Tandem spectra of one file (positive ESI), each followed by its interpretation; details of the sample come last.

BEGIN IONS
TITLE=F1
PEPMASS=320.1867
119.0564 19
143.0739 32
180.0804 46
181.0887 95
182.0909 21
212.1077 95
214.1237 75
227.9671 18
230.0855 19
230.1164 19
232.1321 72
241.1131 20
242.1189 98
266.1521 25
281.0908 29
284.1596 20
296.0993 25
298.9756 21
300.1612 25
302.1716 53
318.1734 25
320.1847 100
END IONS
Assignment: Best ion formula, uncertain: C18H26NO4+. Much of the strong signal is not assigned to this ion. tR 190 s.

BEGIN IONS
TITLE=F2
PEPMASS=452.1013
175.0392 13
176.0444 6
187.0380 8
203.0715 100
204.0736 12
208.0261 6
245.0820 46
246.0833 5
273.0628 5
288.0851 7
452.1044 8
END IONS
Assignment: Unknown. tR 190 s.

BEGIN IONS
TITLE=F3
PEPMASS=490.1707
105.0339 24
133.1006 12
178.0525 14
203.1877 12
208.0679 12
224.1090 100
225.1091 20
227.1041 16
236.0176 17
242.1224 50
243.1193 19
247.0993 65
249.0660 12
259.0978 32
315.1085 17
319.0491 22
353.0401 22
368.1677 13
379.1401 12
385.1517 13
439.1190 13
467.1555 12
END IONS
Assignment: Best ion formula, uncertain: C24H28NO10+. This scan alone may not settle the call. tR 190 s.

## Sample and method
Organism: Citrus sinensis
Acquired on: maXis 4G
Preparation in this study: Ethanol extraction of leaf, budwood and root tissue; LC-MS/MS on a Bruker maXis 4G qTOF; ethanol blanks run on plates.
Genotype: rootstock Swingle
Extract: ethanol
Disease rating: 3
Setting: orchard grove
Strain: Hamlin scion
Material: Roots
Dataset: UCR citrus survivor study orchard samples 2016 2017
